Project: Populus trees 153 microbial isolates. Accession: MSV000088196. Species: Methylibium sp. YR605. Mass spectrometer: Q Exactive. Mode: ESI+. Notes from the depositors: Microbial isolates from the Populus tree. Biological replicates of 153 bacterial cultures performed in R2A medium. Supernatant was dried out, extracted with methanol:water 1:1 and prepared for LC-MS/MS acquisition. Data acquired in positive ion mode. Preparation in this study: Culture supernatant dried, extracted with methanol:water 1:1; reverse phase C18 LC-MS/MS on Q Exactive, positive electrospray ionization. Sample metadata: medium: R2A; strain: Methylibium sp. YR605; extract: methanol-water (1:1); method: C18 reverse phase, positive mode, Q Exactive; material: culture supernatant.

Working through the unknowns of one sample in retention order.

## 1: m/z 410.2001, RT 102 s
343.1657:100 344.1690:43 213.1236:42[C10H17N2O3+] 216.1234:39[C10H18NO4+] 166.0865:34[C9H12NO2+] 182.1178:33[C10H16NO2+] 217.0822:32[C8H13N2O5+] 129.1023:32 150.0915:31[C9H12NO+] 373.1764:31 120.0809:22 136.0759:21[C8H10NO+] 327.1381:21 265.1549:20[C14H21N2O3+] 391.1867:20 244.0972:19[C14H14NO3+] 374.1797:19 357.1483:17 110.0714:17[C5H8N3+] 325.2031:15 198.1126:13[C10H16NO3+] 180.1023:12[C10H14NO2+]
Interpretation: Ion formula probably C16H29N5NaO6+. Another ion of the same compound would help confirm this. (p = 0.51)

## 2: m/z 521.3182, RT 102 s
209.1287:100[C11H17N2O2+] 181.1337:74[C10H17N2O+] 340.2236:45[C17H30N3O4+] 129.1024:31 359.2658:30[C17H35N4O4+] 437.2764:29 293.1499:23 438.2239:19 321.1449:18 485.2973:15[C23H41N4O7+ (loss of 2 H2O)] 467.2870:15[C23H39N4O6+ (loss of 3 H2O)] 401.2763:13[C19H37N4O5+] 323.1606:12 333.1450:11 436.2079:8 309.1811:8 171.1131:8[C8H15N2O2+] 468.2714:8[C23H38N3O7+ (loss of 2 H2O + NH3)] 255.1342:8[C12H19N2O4+] 118.0863:7[C5H12NO2+] 207.1132:7[C11H15N2O2+] 351.1556:7
Interpretation: Ion formula probably C23H45N4O9+. A better scan would help confirm this. (p = 0.76)

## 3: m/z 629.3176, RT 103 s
629.3143:100[C27H45N6O11+ (precursor)] 353.2187:84 335.2081:76[C17H27N4O3+] 129.1024:67 351.1669:62[C16H23N4O5+] 482.2614:57 240.1346:52[C11H18N3O3+] 259.0929:45[C10H15N2O6+] 243.1341:44[C11H19N2O4+] 317.1463:37[C12H21N4O6+] 222.1240:27[C11H16N3O2+] 215.1392:22[C10H19N2O3+] 464.2502:18 565.3107:18 110.0714:18[C5H8N3+] 277.1031:12[C10H17N2O7+] 325.2235:12 369.1766:12 148.0605:12[C5H10NO4+] 454.2662:12 483.2637:11 323.1711:11
Interpretation: Ion C27H45N6O11+, likely [M+H]+ of C27H44N6O11; structure open. (p = 0.83)

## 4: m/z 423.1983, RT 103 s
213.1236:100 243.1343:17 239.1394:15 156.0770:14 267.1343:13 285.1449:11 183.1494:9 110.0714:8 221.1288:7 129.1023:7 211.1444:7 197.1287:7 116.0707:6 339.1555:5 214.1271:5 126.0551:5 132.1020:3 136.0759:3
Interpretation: Precursor loses C6H12O6 to 243.1343. By mass alone: 156.0770 C6H10N3O2+, 116.0707 C5H10NO2+, 110.0714 C5H8N3+. Ranked ion formulas (unconfirmed): C18H27N6O6+ (score 0.19, explains 96%).

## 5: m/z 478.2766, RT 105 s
277.1552:100 394.2343:97[C20H32N3O5+ (loss of CH8O4)] 249.1601:90[C14H21N2O2+] 279.1707:39 424.2448:38[C21H34N3O6+ (loss of 3 H2O)] 116.0708:33[C5H10NO2+] 297.1813:33[C15H25N2O4+] 215.1394:27[C10H19N2O3+] 279.1345:23 406.2342:23[C21H32N3O5+ (loss of H8O4)] 307.1657:23 216.1235:18[C10H18NO4+] 289.1550:17 325.1763:17 243.1343:16[C11H19N2O4+] 199.1443:15[C10H19N2O2+] 395.2377:14 251.1395:14[C13H19N2O3+] 315.1920:13[C15H27N2O5+] 295.1657:13 299.1606:12[C14H23N2O5+] 261.1602:11[C15H21N2O2+]
Interpretation: Ion C21H40N3O9+, likely [M+H]+ of C21H39N3O9; structure open. (p = 0.72).
Ranked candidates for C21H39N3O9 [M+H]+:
- CC(C)C(NC(=O)C(NC(=O)C(NCC(=O)C(O)C(O)C(O)CO)C(C)C)C(C)C)C(=O)O (in silico), p=0.12
- not listed, p=0.88

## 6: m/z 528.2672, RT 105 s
156.0770:100[C6H10N3O2+] 366.2141:48[C17H28N5O4+] 474.2356:22[C23H32N5O6+ (loss of 3 H2O)] 235.1445:16[C13H19N2O2+] 492.2460:15[C23H34N5O7+ (loss of 2 H2O)] 110.0714:14[C5H8N3+] 214.1077:13[C10H16NO4+] 309.1812:9[C16H25N2O4+] 408.2246:8 269.1611:7[C12H21N4O3+] 415.1943:7 337.1761:7[C17H25N2O5+] 327.1919:7[C16H27N2O5+] 456.2247:7 364.1985:6[C17H26N5O4+] 291.1705:6[C16H23N2O3+] 444.2248:6 377.1820:5 367.2175:5 319.1656:5[C17H23N2O4+] 301.1543:5[C17H21N2O3+] 408.1752:4
Interpretation: Ion C23H38N5O9+, likely [M+H]+ of C23H37N5O9; structure open. (p = 0.80)

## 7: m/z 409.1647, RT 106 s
289.1221:100[C12H21N2O4S+] 112.0758:71[C6H10NO+] 373.1434:64[C16H25N2O6S+ (loss of 2 H2O)] 247.1115:41[C10H19N2O3S+] 343.1658:18 324.2007:12 129.1024:10 217.0823:9[C8H13N2O5+] 374.1466:9 290.1254:8 271.1115:7[C12H19N2O3S+] 243.1167:7[C11H19N2O2S+] 345.0751:7 232.1183:6[C10H18NO5+] 166.0865:6[C9H12NO2+] 325.1223:5[C15H21N2O4S+ (loss of CH8O4)] 120.0809:5 110.0714:5 214.1078:5[C10H16NO4+] 355.1328:5[C16H23N2O5S+ (loss of 3 H2O)] 196.0970:5[C10H14NO3+] 136.0759:5[C8H10NO+]
Interpretation: Ion formula probably C16H29N2O8S+. (p = 0.64)

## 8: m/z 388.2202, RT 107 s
289.1511:100[C11H21N4O5+ (loss of C5H9NO)] 388.2197:93[C16H30N5O6+ (precursor)] 274.1878:52[C11H24N5O3+] 175.1192:20[C6H15N4O2+] 323.9807:13 271.1406:12[C11H19N4O4+] 129.1024:9 290.1545:7 215.1394:6[C10H19N2O3+] 257.1609:6[C11H21N4O3+] 112.0871:6[C5H10N3+] 254.1141:5[C11H16N3O4+] 236.1035:5 211.1082:4[C10H15N2O3+] 110.0715:4[C5H8N3+] 116.0707:4[C5H10NO2+] 275.1356:4[C10H19N4O5+] 275.1916:4 219.1344:4 323.1960:4 140.0820:4 132.1022:3
Interpretation: Ion C16H30N5O6+, likely [M+H]+ of C16H29N5O6; structure open. (p = 0.80)

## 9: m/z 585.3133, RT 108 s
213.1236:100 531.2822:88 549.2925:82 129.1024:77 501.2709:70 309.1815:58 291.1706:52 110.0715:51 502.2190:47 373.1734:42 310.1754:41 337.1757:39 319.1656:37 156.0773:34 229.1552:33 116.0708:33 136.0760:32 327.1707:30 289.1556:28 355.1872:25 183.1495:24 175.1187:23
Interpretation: Precursor loses 2 H2O to 549.2925, 3 H2O to 531.2822. By mass alone: 136.0760 C8H10NO+, 116.0708 C5H10NO2+, 110.0715 C5H8N3+. Possible markers: 136.0760 (tyrosine immonium), 110.0715 (histidine immonium). Ranked ion formulas (unconfirmed): C27H45N4O10+ (score 0.13, explains 91%).

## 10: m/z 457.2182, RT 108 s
373.1765:100[C20H25N2O5+ (loss of CH8O4)] 403.1870:19[C21H27N2O6+ (loss of 3 H2O)] 210.1128:17[C11H16NO3+] 421.1976:15[C21H29N2O7+ (loss of 2 H2O)] 162.0916:13[C10H12NO+] 136.0759:12[C8H10NO+] 374.1798:11 295.1657:10[C15H23N2O4+] 337.1400:7[C16H21N2O6+] 229.1550:7[C11H21N2O3+] 120.0809:7 129.1024:6 295.1298:4[C14H19N2O5+] 373.1431:4 297.1450:4[C14H21N2O5+] 214.0866:4[C13H12NO2+] 311.1602:3 110.0714:3 327.1708:3 148.0606:3 215.1393:3
Interpretation: Ion formula probably C21H33N2O9+. A better scan would help confirm this. (p = 0.59)

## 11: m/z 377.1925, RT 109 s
257.1497:100[C12H21N2O4+] 341.1709:73[C16H25N2O6+ (loss of 2 H2O)] 112.0757:50[C6H10NO+] 215.1392:38[C10H19N2O3+] 342.1743:8 258.1533:8 232.1181:5[C10H18NO5+] 211.1441:5[C11H19N2O2+] 359.1814:4[C16H27N2O7+ (loss of H2O)] 377.1921:4[C16H29N2O8+ (precursor)] 196.0968:4[C10H14NO3+]
Interpretation: Ion C16H29N2O8+, likely [M+H]+ of C16H28N2O8; structure open. (p = 0.77)

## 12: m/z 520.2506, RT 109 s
484.2297:100[C22H34N3O9+ (loss of 2 H2O)] 436.2085:88[C21H30N3O7+ (loss of CH8O4)] 466.2193:26[C22H32N3O8+ (loss of 3 H2O)] 448.2083:23[C22H30N3O7+ (loss of H8O4)] 129.1024:19 485.2333:16 358.1976:15[C16H28N3O6+] 225.1238:14[C11H17N2O3+] 317.1138:13 227.1031:12[C10H15N2O4+] 437.2119:12 339.1556:9[C16H23N2O6+] 232.1184:8[C10H18NO5+] 214.1076:7[C10H16NO4+] 465.2720:7 147.1130:7[C6H15N2O2+] 485.2971:7 357.2504:7 289.1187:6 110.0715:6[C5H8N3+] 520.2490:6[C22H38N3O11+ (precursor)] 299.1607:6[C14H23N2O5+]
Interpretation: Ion formula probably C22H38N3O11+. (p = 0.64)

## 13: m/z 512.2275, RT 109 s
215.1394:100[C10H19N2O3+] 173.1287:56[C8H17N2O2+] 201.1236:45[C9H17N2O3+] 243.1343:41[C11H19N2O4+] 225.1237:23[C11H17N2O3+] 197.1286:21[C10H17N2O2+] 249.1270:21 299.1605:20[C14H23N2O5+] 150.0586:17[C5H12NO2S+] 116.0707:12[C5H10NO2+] 255.1342:9[C12H19N2O4+] 281.1500:7[C14H21N2O4+] 251.1393:7[C13H19N2O3+] 110.0714:6[C5H8N3+] 216.1430:6 129.1024:6 287.1063:5[C12H19N2O4S+] 279.1345:5[C14H19N2O4+] 428.1848:4[C19H30N3O6S+ (loss of CH8O4)] 199.1079:4[C9H15N2O3+] 171.1130:4 265.1186:4
Interpretation: Ion C20H38N3O10S+, likely [M+H]+ of C20H37N3O10S; structure open. (p = 0.87)

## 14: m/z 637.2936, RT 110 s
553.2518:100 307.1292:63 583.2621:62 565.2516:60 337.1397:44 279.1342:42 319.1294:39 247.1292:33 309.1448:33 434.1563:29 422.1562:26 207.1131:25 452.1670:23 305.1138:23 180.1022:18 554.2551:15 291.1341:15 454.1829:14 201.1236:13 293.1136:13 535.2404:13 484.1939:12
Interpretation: Precursor loses 3 H2O to 583.2621.

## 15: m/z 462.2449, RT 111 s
129.1024:100 237.1238:74[C12H17N2O3+] 265.1187:70 267.1342:66[C13H19N2O4+] 285.1447:55[C13H21N2O5+] 396.2136:54[C19H30N3O6+ (loss of CH6O3)] 110.0714:44[C5H8N3+] 303.1555:44[C13H23N2O6+] 159.1131:35[C7H15N2O2+] 348.1593:32 295.1295:30 251.1393:29[C13H19N2O3+] 225.1237:27[C11H17N2O3+] 173.1287:25[C8H17N2O2+] 247.1290:25[C10H19N2O5+] 116.0708:24[C5H10NO2+] 363.1876:24 156.0770:24[C6H10N3O2+] 263.1394:24 279.1342:24 227.1394:23[C11H19N2O3+] 187.1080:23[C8H15N2O3+]
Interpretation: Ion formula probably C20H36N3O9+. Another ion of the same compound would help confirm this. (p = 0.55)

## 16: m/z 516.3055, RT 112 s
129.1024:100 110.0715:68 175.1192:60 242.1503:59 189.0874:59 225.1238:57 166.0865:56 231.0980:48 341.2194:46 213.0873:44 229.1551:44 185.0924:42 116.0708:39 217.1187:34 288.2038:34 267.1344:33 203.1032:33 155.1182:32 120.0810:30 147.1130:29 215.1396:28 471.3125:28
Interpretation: By mass alone: 155.1182 C8H15N2O+, 147.1130 C6H15N2O2+, 116.0708 C5H10NO2+, 110.0715 C5H8N3+. Possible markers: 110.0715 (histidine immonium).

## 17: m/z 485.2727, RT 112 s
371.2407:100[C16H31N6O4+] 485.2726:56[C21H37N6O7+ (precursor)] 175.1192:24[C6H15N4O2+] 311.1605:10[C15H23N2O5+] 212.0920:9[C10H14NO4+] 372.2441:9 225.1237:8[C11H17N2O3+] 116.0707:5[C5H10NO2+] 197.1286:4[C10H17N2O2+] 353.2302:4[C16H29N6O3+] 129.1024:4 110.0714:3 243.1344:3 354.2145:3
Interpretation: Ion formula probably C21H37N6O7+. (p = 0.59)

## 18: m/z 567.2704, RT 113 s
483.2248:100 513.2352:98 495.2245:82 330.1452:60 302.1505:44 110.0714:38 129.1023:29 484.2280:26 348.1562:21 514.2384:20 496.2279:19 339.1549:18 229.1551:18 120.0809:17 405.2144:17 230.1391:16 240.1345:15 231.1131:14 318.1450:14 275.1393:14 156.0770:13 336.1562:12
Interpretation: By mass alone: 156.0770 C6H10N3O2+, 110.0714 C5H8N3+. Possible markers: 110.0714 (histidine immonium).

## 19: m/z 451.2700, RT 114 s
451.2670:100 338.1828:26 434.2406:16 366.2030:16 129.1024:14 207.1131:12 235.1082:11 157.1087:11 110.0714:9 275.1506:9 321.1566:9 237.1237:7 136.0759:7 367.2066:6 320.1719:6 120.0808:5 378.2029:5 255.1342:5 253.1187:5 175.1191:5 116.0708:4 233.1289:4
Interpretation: By mass alone: 157.1087 C6H13N4O+, 136.0759 C8H10NO+, 116.0708 C5H10NO2+, 110.0714 C5H8N3+. Possible markers: 136.0759 (tyrosine immonium), 110.0714 (histidine immonium).

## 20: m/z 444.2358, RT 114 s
444.2346:100[C20H34N3O8+ (precursor)] 129.1024:42 270.1339:39[C13H20NO5+] 147.1131:38[C6H15N2O2+] 354.2027:22[C17H28N3O5+ (loss of C3H6O3)] 130.0865:21[C6H12NO2+] 245.1136:20[C10H17N2O5+] 267.1343:15[C13H19N2O4+] 110.0715:15[C5H8N3+] 398.2289:15[C19H32N3O6+ (loss of CH2O2)] 380.2187:12[C19H30N3O5+ (loss of CH2O2 + H2O)] 328.6963:12 116.0708:11[C5H10NO2+] 237.1236:11[C12H17N2O3+] 136.0759:11[C8H10NO+] 148.0605:10[C5H10NO4+] 285.1451:10[C13H21N2O5+] 295.1293:10[C14H19N2O5+] 225.1238:9[C11H17N2O3+] 426.2234:9[C20H32N3O7+ (loss of H2O)] 201.1236:8[C9H17N2O3+] 114.0916:8[C6H12NO+]
Interpretation: Ion formula probably C20H34N3O8+. (p = 0.72)

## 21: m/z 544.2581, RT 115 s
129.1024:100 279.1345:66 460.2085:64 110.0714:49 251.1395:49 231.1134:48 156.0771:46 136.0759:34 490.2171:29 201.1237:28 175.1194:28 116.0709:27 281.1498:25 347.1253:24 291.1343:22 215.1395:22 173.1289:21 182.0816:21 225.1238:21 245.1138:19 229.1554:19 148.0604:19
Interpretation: By mass alone: 173.1289 C8H17N2O2+, 156.0771 C6H10N3O2+, 136.0759 C8H10NO+, 116.0709 C5H10NO2+, 110.0714 C5H8N3+. Possible markers: 136.0759 (tyrosine immonium), 110.0714 (histidine immonium).

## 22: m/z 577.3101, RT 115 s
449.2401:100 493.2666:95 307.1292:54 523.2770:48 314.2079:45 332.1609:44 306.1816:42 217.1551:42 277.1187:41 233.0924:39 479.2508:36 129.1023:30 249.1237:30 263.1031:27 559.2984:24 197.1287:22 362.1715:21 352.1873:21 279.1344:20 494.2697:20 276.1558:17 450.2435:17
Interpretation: Precursor loses H2O to 559.2984, 3 H2O to 523.2770. Ranked ion formulas (unconfirmed): C30H45N2O9+ (score 0.23, explains 92%); C28H46N2NaO9+ (score 0.13, explains 96%).
